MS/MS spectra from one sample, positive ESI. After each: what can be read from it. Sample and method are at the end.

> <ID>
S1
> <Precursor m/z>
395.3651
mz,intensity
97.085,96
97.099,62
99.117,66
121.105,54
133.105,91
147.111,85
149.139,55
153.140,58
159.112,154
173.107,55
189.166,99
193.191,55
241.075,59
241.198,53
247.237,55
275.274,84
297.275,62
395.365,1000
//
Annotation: Ion formula probably C29H47+. This scan alone may not settle the call. Retention 9.3 min.

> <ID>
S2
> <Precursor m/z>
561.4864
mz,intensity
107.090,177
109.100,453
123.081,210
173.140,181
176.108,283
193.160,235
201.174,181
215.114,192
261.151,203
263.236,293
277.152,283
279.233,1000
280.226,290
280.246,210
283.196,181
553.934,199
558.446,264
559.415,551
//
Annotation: Ion formula probably C36H65O4+. Some main peaks are unassigned, so the spectrum may be mixed. Retention 9.3 min.

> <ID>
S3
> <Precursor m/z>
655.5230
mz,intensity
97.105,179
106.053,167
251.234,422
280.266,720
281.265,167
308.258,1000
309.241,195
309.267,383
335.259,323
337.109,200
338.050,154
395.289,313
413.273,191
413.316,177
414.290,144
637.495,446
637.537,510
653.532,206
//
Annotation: C37H71N2O7+; most likely C37H70N2O7 as [M+H]+. No structure assigned. Retention 9.3 min.
Ranked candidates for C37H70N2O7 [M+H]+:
  CC(C)CCCCCCCCCCCC(=O)OC(CCCCCCCCCCCC(C)C)CC(=O)NCC(=O)NC(CO)C(=O)O 0.44
  NAGlySer 15:0/17:0, CCCCCCCCCCCCCCC(=O)OC(CCCCCCCC)CCCCCCCC(=O)NCC(=O)NC(CO)C(=O)O 0.06
  none of these 0.50

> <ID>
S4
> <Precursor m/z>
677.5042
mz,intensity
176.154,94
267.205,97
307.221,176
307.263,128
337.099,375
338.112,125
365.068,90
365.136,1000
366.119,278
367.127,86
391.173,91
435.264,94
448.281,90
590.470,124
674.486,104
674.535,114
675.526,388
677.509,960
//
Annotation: Ion formula probably C37H70N2NaO7+. Another ion of the same compound would help confirm this. Retention 9.3 min.

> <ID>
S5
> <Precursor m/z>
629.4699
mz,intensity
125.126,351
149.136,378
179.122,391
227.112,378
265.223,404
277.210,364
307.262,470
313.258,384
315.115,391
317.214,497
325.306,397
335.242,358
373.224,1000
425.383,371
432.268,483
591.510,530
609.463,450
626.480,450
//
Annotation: Ion formula probably C37H66NaO6+. Another ion of the same compound would help confirm this. Retention 9.3 min.

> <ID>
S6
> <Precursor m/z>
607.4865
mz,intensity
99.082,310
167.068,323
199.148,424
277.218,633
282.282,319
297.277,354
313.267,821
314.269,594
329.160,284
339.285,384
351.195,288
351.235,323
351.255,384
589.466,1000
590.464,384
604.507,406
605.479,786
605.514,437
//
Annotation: Ion formula probably C37H67O6+. This scan alone may not settle the call. Some main peaks are unassigned, so the spectrum may be mixed. Retention 9.4 min.

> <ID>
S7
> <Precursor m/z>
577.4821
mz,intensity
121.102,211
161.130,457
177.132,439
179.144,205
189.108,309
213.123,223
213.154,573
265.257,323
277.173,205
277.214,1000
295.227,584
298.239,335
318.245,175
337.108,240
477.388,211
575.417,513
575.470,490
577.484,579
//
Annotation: Ion formula probably C36H65O5+. This scan alone may not settle the call. Some main peaks are unassigned, so the spectrum may be mixed. Retention 9.4 min.

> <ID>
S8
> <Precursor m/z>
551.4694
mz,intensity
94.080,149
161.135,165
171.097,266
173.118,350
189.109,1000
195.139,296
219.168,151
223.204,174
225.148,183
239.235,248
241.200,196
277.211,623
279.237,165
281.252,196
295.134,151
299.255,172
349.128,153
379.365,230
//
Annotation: Ion formula probably C34H63O5+. This scan alone may not settle the call. Some main peaks are unassigned, so the spectrum may be mixed. Retention 9.4 min.

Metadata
Organism or sample type: Homo sapiens
Mass spectrometer: maXis
Method: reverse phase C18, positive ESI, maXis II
Extract: 80% methanol
Clinical group: deceased
Treatment: decomposition of donor body outdoors
Material: skin swab
Data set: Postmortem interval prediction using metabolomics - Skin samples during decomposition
